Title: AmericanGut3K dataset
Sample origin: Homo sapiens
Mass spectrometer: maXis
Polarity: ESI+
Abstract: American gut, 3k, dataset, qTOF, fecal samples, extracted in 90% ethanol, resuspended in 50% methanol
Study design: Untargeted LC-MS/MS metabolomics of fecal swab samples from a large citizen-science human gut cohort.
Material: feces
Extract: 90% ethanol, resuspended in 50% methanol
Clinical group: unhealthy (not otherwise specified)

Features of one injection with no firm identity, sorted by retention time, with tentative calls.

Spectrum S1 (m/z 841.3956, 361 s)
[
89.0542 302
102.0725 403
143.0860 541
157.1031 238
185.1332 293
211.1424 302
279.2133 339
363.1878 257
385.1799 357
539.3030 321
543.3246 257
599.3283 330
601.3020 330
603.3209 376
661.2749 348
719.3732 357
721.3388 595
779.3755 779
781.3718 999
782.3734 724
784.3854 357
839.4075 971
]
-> Precursor loses C2H4O2 to 781.3718. Fragments with one fitting formula: 143.0860 C11H11+. Formula: undetermined. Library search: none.

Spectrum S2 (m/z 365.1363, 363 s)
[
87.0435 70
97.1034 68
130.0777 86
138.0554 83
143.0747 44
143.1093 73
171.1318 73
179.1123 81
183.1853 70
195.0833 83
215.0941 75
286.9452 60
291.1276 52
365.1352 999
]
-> Composition C20H22NaO5+; not identified further. Another ion of the same compound would help confirm this.

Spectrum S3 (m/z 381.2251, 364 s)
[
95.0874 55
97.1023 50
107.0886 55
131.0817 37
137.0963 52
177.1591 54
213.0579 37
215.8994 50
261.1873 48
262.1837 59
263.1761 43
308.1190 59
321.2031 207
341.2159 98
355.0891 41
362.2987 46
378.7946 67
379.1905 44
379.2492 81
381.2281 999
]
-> Precursor loses C2H4O2 to 321.2031. Fragments with one fitting formula: 137.0963 C9H13O+. Formula: undetermined. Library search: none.

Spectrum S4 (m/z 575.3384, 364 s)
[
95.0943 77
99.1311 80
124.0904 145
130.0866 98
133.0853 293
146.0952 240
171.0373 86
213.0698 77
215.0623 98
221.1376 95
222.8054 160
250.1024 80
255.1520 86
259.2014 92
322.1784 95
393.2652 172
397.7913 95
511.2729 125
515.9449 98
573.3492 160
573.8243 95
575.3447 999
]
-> Ion formula probably C29H51O11+. A better scan would help confirm this.

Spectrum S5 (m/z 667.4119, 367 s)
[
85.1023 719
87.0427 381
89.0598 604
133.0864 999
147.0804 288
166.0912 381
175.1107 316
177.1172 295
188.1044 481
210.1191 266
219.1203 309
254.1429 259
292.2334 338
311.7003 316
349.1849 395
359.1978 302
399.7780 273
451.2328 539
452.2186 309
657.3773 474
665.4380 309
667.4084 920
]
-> Fragments with one fitting formula: 133.0864 C6H13O3+, 89.0598 C4H9O2+. Possible markers: 133.0864 (polyethylene glycol unit), 89.0598 (polyethylene glycol unit). Formula: undetermined. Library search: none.

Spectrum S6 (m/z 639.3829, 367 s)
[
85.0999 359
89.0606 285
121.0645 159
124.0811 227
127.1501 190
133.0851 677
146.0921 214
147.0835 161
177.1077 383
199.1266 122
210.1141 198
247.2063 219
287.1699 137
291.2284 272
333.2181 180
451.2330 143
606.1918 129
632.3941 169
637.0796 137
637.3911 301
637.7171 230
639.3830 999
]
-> Fragments with one fitting formula: 89.0606 C4H9O2+. Possible markers: 89.0606 (polyethylene glycol unit). Formula: undetermined. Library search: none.

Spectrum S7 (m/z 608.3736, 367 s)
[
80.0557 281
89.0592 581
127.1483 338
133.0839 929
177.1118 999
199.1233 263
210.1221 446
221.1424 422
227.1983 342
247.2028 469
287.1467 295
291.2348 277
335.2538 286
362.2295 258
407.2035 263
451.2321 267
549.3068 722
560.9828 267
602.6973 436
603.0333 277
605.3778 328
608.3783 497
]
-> Fragments with one fitting formula: 127.1483 C9H19+, 89.0592 C4H9O2+. Possible markers: 89.0592 (polyethylene glycol unit). Formula: undetermined. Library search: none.

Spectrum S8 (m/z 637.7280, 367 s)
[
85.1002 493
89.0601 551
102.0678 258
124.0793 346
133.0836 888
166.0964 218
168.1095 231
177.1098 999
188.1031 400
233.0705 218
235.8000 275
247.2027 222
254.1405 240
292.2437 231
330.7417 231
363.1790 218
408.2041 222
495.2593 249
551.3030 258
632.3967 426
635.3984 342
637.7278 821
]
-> Fragments with one fitting formula: 166.0964 C8H12N3O+, 89.0601 C4H9O2+, 85.1002 C6H13+. Possible markers: 89.0601 (polyethylene glycol unit). Formula: undetermined. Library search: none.

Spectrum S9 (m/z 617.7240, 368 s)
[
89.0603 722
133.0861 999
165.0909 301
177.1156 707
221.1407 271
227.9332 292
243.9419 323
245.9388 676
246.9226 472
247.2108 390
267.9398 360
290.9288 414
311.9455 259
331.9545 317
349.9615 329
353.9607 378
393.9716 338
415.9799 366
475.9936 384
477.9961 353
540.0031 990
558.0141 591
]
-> Fragments with one fitting formula: 133.0861 C6H13O3+, 89.0603 C4H9O2+. Possible markers: 133.0861 (polyethylene glycol unit), 89.0603 (polyethylene glycol unit). Formula: undetermined. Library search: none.

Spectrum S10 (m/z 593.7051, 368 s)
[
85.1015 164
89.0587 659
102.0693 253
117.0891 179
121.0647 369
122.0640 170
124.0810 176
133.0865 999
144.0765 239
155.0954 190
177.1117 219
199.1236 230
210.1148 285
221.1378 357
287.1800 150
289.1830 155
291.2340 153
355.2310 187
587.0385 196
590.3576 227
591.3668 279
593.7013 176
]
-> Fragments with one fitting formula: 133.0865 C6H13O3+, 89.0587 C4H9O2+, 85.1015 C6H13+. Possible markers: 133.0865 (polyethylene glycol unit), 89.0587 (polyethylene glycol unit). Formula: undetermined. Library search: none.

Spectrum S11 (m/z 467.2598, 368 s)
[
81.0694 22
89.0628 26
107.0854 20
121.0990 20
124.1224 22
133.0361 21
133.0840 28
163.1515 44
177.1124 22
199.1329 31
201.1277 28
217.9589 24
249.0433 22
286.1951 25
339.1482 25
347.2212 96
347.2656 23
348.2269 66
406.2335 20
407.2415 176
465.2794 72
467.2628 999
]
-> Ion formula probably C23H40NaO8+. A better scan would help confirm this.
Fragment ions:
m/z 81.0694 C6H9+
m/z 107.0854 C8H11+
m/z 177.1124 C8H17O4+
m/z 199.1329 C11H19O3+
m/z 201.1277 C14H17O+
m/z 347.2212 C21H31O4+
m/z 467.2628 C23H40NaO8+ precursor

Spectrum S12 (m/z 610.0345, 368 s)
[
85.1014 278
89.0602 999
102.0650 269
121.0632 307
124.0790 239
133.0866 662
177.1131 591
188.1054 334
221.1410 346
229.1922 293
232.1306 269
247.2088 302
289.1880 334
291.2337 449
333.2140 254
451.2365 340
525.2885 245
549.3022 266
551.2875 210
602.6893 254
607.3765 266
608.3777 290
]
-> Fragments with one fitting formula: 133.0866 C6H13O3+, 102.0650 C3H8N3O+, 89.0602 C4H9O2+, 85.1014 C6H13+. Possible markers: 133.0866 (polyethylene glycol unit), 89.0602 (polyethylene glycol unit). Formula: undetermined. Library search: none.

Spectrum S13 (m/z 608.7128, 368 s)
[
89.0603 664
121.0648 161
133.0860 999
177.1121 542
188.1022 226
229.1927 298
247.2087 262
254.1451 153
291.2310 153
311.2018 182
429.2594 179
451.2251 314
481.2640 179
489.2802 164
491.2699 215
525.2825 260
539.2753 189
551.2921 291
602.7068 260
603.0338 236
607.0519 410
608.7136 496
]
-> Fragments with one fitting formula: 133.0860 C6H13O3+, 121.0648 C8H9O+, 89.0603 C4H9O2+. Possible markers: 133.0860 (polyethylene glycol unit), 89.0603 (polyethylene glycol unit). Formula: undetermined. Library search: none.

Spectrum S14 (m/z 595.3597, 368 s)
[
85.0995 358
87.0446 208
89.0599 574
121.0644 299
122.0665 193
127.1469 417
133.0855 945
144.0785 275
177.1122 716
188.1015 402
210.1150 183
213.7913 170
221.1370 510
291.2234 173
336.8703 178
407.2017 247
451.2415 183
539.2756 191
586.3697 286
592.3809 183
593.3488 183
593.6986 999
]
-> Fragments with one fitting formula: 127.1469 C9H19+, 89.0599 C4H9O2+, 87.0446 C4H7O2+. Possible markers: 89.0599 (polyethylene glycol unit). Formula: undetermined. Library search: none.

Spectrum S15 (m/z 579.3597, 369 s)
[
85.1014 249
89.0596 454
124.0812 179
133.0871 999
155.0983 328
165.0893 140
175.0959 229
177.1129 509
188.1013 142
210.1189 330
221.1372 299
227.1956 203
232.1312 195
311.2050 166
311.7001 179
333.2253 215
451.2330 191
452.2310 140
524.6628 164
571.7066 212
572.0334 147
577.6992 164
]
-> Fragments with one fitting formula: 89.0596 C4H9O2+, 85.1014 C6H13+. Possible markers: 89.0596 (polyethylene glycol unit). Formula: undetermined. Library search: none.

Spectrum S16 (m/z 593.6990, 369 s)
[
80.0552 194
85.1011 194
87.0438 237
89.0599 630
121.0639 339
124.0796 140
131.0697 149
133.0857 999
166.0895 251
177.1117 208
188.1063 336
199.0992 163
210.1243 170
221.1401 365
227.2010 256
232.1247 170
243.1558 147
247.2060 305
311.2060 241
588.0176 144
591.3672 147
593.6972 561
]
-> Fragments with one fitting formula: 89.0599 C4H9O2+, 87.0438 C4H7O2+, 85.1011 C6H13+. Possible markers: 89.0599 (polyethylene glycol unit). Formula: undetermined. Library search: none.

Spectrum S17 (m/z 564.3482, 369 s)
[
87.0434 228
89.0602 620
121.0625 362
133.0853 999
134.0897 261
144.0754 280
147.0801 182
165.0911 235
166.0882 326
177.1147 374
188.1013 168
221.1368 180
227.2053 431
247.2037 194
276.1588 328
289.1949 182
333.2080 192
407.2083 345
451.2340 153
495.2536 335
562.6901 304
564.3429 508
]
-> Fragments with one fitting formula: 89.0602 C4H9O2+, 87.0434 C4H7O2+. Possible markers: 89.0602 (polyethylene glycol unit). Formula: undetermined. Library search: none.

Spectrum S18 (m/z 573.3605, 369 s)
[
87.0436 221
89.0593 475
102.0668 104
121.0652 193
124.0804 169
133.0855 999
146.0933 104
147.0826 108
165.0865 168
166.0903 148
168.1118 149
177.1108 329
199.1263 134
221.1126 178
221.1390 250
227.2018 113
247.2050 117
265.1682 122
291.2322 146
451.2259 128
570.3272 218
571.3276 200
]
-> Ion C30H53O10+, likely [M+H]+ of C30H52O10; structure open.
Fragment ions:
m/z 87.0436 C4H7O2+
m/z 89.0593 C4H9O2+
m/z 121.0652 C8H9O+
m/z 133.0855 C6H13O3+
m/z 177.1108 C8H17O4+
m/z 221.1390 C10H21O5+
m/z 247.2050 C17H27O+
m/z 291.2322 C19H31O2+

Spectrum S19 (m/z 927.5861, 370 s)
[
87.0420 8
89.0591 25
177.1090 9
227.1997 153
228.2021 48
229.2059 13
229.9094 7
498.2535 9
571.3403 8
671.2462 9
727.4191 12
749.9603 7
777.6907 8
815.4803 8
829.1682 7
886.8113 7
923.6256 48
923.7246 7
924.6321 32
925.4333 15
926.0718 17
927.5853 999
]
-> Tentatively CCCCCCCCCCCC(=O)OCCOCCOCCOCCOCCOCCOCCOCCOCCOCCOCCOCCOCCOCCOCCOCCO or a related isomer (C44H88O18, [M+Na]+). A better scan would help confirm this.
Ranked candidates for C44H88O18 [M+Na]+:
CCCCCCCCCCCC(=O)OCCOCCOCCOCCOCCOCCOCCOCCOCCOCCOCCOCCOCCOCCOCCOCCO 0.58
none of these 0.42
Fragment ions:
m/z 89.0591 C4H9O2+
m/z 227.1997 C14H27O2+
m/z 927.5853 C44H88NaO18+ precursor

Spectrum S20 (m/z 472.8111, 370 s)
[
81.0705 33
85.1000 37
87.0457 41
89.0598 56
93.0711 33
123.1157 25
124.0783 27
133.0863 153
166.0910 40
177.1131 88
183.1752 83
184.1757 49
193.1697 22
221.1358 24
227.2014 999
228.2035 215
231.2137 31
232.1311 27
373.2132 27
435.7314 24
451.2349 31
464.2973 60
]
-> Fragments with one fitting formula: 133.0863 C6H13O3+, 89.0598 C4H9O2+. Possible markers: 133.0863 (polyethylene glycol unit). Formula: undetermined. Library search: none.

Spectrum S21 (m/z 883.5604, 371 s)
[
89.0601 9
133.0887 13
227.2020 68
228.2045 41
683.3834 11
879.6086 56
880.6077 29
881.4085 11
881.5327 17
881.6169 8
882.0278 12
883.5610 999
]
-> Ion formula probably C42H84NaO17+.

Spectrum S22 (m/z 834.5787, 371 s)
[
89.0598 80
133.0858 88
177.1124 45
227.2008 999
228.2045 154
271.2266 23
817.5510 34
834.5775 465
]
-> Likely CCCCCCCCCCCC(=O)OCCOCCOCCOCCOCCOCCOCCOCCOCCOCCOCCOCCOCCOCCO or a close isomer (C40H80O16, [M+NH4]+). Likely class: Fatty Acyls.
Ranked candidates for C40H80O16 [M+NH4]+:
CCCCCCCCCCCC(=O)OCCOCCOCCOCCOCCOCCOCCOCCOCCOCCOCCOCCOCCOCCO 0.76
none of these 0.24
Fragment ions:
m/z 89.0598 C4H9O2+
m/z 133.0858 C6H13O3+
m/z 177.1124 C8H17O4+
m/z 227.2008 C14H27O2+
m/z 834.5775 C40H84NO16+ precursor
